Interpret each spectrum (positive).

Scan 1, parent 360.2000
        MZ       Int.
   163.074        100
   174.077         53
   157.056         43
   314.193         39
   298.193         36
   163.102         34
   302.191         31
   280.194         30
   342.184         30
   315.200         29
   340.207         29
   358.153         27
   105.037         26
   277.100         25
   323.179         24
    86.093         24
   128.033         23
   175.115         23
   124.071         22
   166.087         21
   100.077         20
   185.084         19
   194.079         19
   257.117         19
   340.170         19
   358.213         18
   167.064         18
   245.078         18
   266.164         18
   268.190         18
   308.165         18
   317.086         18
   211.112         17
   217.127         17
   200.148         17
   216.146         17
Losses from the precursor: CH2O2 to 314.193. Low-mass fragments fit 100.077 C5H10NO+. Observed at 154 s.

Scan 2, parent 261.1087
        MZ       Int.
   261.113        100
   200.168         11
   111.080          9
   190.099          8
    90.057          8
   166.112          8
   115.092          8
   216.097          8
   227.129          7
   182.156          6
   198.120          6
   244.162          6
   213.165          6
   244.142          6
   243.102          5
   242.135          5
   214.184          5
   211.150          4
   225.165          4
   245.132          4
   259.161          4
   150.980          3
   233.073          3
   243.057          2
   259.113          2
The ion is C13H18NaO4+. Another ion of the same compound would help confirm this. Observed at 155 s.

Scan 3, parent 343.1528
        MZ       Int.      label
   163.074        100 C10H11O2+
   164.078         23
   105.035         22   C7H5O+
   163.040          9  C9H7O3+
   325.093          8
   105.018          7  C3H5O4+
   328.199          6
   341.178          6
   308.099          6
    91.060          6
    93.071          5    C7H9+
   267.089          5
   255.062          5 C15H11O4+
   166.091          5
   273.081          5
   181.048          5  C9H9O4+
   243.025          5
   164.042          4
   260.188          4
   160.992          4
    86.096          4
   341.120          4
   343.153          4 C20H23O5+ precursor
   106.035          4
   237.109          4
   265.104          4
   191.103          4
   204.101          4
   341.248          4
   188.069          4
   277.183          4
   245.154          3
   203.020          3
   211.079          3
   326.014          3
   245.024          3
[M+H]+ of C20H22O5; best candidate, uncertain: Di(propylene glycol) dibenzoate, CC(COCC(C)OC(=O)c1ccccc1)OC(=O)c1ccccc1. Observed at 155 s.
Possible structures for C20H22O5 [M+H]+ (probability): Di(propylene glycol) dibenzoate, CC(COCC(C)OC(=O)c1ccccc1)OC(=O)c1ccccc1: 60%; 2-(2-benzoyloxypropoxy)propyl benzoate, CC(COC(=O)c1ccccc1)OCC(C)OC(=O)c1ccccc1: 8%; 3-(3-benzoyloxypropoxy)propyl benzoate, O=C(OCCCOCCCOC(=O)c1ccccc1)c1ccccc1: 6%; other: 26%

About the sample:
Source given for the study: environmental samples
Mass spectrometer: maXis
Setting: semi-arid steppe facility
Treatment: cadaver decomposition
Method: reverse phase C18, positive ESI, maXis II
Material: soil swab near human cadaver
Data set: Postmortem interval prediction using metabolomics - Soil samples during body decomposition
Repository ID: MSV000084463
